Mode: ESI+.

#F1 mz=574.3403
126.0265 : 61, 159.1188 : 16 "C9H19S+", 197.1317 : 27 "C15H17+", 211.1528 : 18 "C13H23S+", 250.1131 : 100, 251.1136 : 15, 251.1822 : 25, 253.1968 : 17, 279.2113 : 57, 297.2239 : 16, 349.2896 : 16, 377.2852 : 43, 378.2822 : 18, 395.2943 : 17, 502.2915 : 49, 503.3032 : 24 "C26H47O7S+ loss of C3H5NO", 520.3048 : 79 "C29H46NO5S+ loss of 3 H2O", 521.3125 : 26 "C26H49O8S+ loss of C3H3N"
ID: Likely formula C29H51NO8S ([M+H]+, ion C29H52NO8S+). Class: Steroids and steroid derivatives. Eluted at 210 s.

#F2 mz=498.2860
126.0276 : 100, 133.1059 : 29 "C7H17S+", 145.1060 : 32 "C8H17S+", 157.1073 : 23, 159.1198 : 47 "C9H19S+", 161.1346 : 24 "C9H21S+", 173.1344 : 26 "C10H21S+", 185.1362 : 44 "C11H21S+", 197.0853 : 65 "C7H17O4S+", 199.1496 : 52, 208.0659 : 95, 213.1670 : 52 "C13H25S+", 227.1443 : 43, 227.1795 : 24 "C17H23+", 243.1749 : 28, 319.2435 : 39, 337.2523 : 65, 462.2663 : 64 "C26H40NO4S+ loss of 2 H2O"
ID: Composition C26H44NO6S+; not identified further. Class: Steroids and steroid derivatives. Eluted at 175 s.

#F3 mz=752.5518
95.0914 : 6, 119.0861 : 8 "C9H11+", 130.0949 : 6, 146.9884 : 17, 184.0745 : 100, 200.9507 : 9, 203.1794 : 11 "C15H23+", 213.1672 : 6, 226.9476 : 9, 269.2298 : 9, 294.3090 : 10, 307.2949 : 13, 361.2003 : 9, 361.2748 : 45 "C23H37O3+", 362.2782 : 10, 389.3116 : 6, 550.4894 : 6 "C31H69NO4P+", 572.4842 : 7
ID: Tentative composition C43H79NO7P+. A better scan would help confirm this. Eluted at 442 s.

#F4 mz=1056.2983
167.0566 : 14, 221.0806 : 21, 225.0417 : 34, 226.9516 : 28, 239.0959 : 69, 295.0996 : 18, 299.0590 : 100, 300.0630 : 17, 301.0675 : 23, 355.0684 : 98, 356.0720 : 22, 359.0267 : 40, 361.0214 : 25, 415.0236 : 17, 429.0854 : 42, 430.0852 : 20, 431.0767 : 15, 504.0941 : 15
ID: Likely siloxane background ion. Eluted at 635 s.

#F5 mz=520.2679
114.0707 : 6, 148.0075 : 100 "C4H6NO3S+", 149.9970 : 5 "C5H5NNaOS+", 198.0872 : 5 "C11H13NNaO+", 209.1343 : 5, 303.1166 : 5 "C15H20NaO5+", 319.2367 : 5, 328.2230 : 5, 354.2411 : 9, 359.1962 : 5, 396.1218 : 5, 471.1202 : 5, 483.1436 : 6, 484.2513 : 16, 502.2558 : 7 "C26H41NNaO5S+ loss of H2O", 503.2569 : 7, 518.2271 : 6, 520.2690 : 11 "precursor"
ID: Tentative composition C26H43NNaO6S+. Class: Steroids and steroid derivatives. Eluted at 177 s.

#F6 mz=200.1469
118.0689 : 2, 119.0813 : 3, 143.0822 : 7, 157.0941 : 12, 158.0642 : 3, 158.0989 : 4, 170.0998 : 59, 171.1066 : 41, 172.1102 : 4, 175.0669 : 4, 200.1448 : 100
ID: Candidate ion formulas, none certain: C11H22NS+ 0.54. The first would be C11H21NS as [M+H]+. Eluted at 207 s.

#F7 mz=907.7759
139.1193 : 3, 226.9550 : 7, 247.2468 : 5, 265.2550 : 7 "C18H33O+", 305.9204 : 3, 362.9209 : 4, 430.9182 : 4, 494.2398 : 6, 603.4289 : 4, 603.5277 : 21, 604.4623 : 3, 604.4979 : 4, 604.5419 : 9, 625.4575 : 7, 625.5125 : 32, 626.5197 : 8, 627.4906 : 4, 907.7756 : 100 "precursor"
ID: Likely formula C57H104O6 ([M+Na]+, ion C57H104NaO6+). Class: Glycerolipids. Eluted at 552 s.

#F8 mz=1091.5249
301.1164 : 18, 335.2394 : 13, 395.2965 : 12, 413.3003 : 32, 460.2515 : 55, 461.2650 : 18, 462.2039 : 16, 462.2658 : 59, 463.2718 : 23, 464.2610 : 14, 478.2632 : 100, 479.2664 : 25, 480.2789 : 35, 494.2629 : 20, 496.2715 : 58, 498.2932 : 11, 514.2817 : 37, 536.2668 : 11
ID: Tentative composition C52H89KN2NaO14S2+. Another ion of the same compound would help confirm this. Eluted at 218 s.

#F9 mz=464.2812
107.0925 : 30, 126.0275 : 77, 133.1063 : 33, 135.1224 : 64, 145.1048 : 33 "C8H17S+", 147.1214 : 100 "C8H19S+", 149.1343 : 27, 159.1211 : 30 "C9H19S+", 161.1358 : 56 "C9H21S+", 175.1163 : 29 "C9H19OS+", 175.1524 : 44 "C10H23S+", 177.1293 : 40 "C9H21OS+", 189.1310 : 30 "C10H21OS+", 201.1674 : 73 "C12H25S+", 208.0643 : 61 "C7H14NO4S+", 215.1811 : 52, 339.2638 : 34, 464.2838 : 32 "precursor"
ID: Tentative composition C26H42NO4S+. Eluted at 221 s.

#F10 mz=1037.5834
365.3158 : 22 "C27H41+", 366.3194 : 10, 383.3314 : 24, 384.3353 : 8, 464.2822 : 63, 465.2844 : 16, 480.2674 : 8, 481.2787 : 9, 482.2937 : 21, 483.3014 : 12, 498.2996 : 10, 500.2996 : 30, 501.3012 : 13, 502.2978 : 15, 504.2764 : 17, 522.2856 : 100, 523.2856 : 29, 538.2828 : 16
ID: Tentative composition C52H93O16S2+. Class: Steroids and steroid derivatives. Another ion of the same compound would help confirm this. Eluted at 288 s.

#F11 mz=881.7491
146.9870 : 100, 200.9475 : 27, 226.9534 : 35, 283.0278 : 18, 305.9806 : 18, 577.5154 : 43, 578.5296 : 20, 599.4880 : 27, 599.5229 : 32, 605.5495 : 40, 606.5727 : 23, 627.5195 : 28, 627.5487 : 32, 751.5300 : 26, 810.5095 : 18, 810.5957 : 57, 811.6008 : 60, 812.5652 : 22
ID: Tentative composition C57H101O6+. A better scan would help confirm this. Much of the strong signal is not assigned to this ion. Eluted at 527 s.

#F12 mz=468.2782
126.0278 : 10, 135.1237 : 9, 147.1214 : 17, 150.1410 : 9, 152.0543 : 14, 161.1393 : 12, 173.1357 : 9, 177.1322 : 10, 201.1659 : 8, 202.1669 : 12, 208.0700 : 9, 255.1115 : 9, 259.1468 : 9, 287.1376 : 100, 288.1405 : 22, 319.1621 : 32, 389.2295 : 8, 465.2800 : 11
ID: Tentative composition C25H42NO5S+. Another ion of the same compound would help confirm this. Much of the strong signal is not assigned to this ion. Eluted at 218 s.

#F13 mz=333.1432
133.0966 : 5 "C5H13N2O2+", 144.0806 : 4, 159.0847 : 4, 171.1113 : 3, 187.0893 : 3, 201.1274 : 3, 213.1068 : 28, 214.1094 : 6, 241.0477 : 5 "C14H9O4+ loss of C3H12N2O", 241.0985 : 100 "C14H13N2O2+ loss of C3H8O3", 242.1033 : 18, 269.0883 : 7, 301.1265 : 9, 331.2194 : 4
ID: Likely formula C17H20N2O5 ([M+H]+, ion C17H21N2O5+). A better scan would help confirm this. Eluted at 286 s.
Candidates for C17H20N2O5 [M+H]+, with the chance of each: COC(=O)C=C(Nc1cccc(N2CCCC2=O)c1C)C(=O)OC, p=0.05; COC(=O)C=C(Nc1ccc(C)c(N2CCCC2=O)c1)C(=O)OC, p=0.04; COC(=O)C1=C(C(C)=O)N2N=CC3=C(CCCC3)C2C1C(=O)OC, p=0.03; COC(=O)C=C(Nc1cc(N2CCCC2=O)ccc1C)C(=O)OC, p=0.03; none of these, p=0.85

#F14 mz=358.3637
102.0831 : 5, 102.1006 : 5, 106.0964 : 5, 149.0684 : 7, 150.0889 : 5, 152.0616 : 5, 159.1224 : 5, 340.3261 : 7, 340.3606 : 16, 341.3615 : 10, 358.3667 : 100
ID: Composition C22H48NO2+; not identified further. A better scan would help confirm this. Eluted at 367 s.

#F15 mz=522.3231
126.0265 : 72, 131.0896 : 23 "C7H15S+", 147.1220 : 29, 159.1223 : 36, 161.1403 : 25, 173.1345 : 20 "C10H21S+", 185.1384 : 25, 187.1501 : 19 "C11H23S+", 199.1516 : 29 "C12H23S+", 201.1655 : 22, 213.1635 : 38 "C16H21+", 250.1122 : 70 "C10H20NO4S+", 251.1098 : 18 "C14H19O2S+", 281.2252 : 21 "C21H29+", 379.2987 : 74, 380.3027 : 18, 504.3165 : 100 "C29H46NO4S+ loss of H2O", 505.3196 : 42
ID: Tentative composition C29H48NO5S+. Class: Steroids and steroid derivatives. Eluted at 211 s.

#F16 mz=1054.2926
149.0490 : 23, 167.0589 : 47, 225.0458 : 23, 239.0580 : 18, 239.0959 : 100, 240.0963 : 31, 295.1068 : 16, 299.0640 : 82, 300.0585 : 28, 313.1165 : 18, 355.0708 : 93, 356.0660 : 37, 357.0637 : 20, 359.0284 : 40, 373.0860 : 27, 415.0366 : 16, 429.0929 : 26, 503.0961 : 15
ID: Likely siloxane background ion. Eluted at 633 s.

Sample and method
Source given for the study: animalia
MS platform: maXis
Preparation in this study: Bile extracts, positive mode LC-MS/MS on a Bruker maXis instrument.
Method: positive mode LC-MS/MS, maXis
Material: bile
Dataset: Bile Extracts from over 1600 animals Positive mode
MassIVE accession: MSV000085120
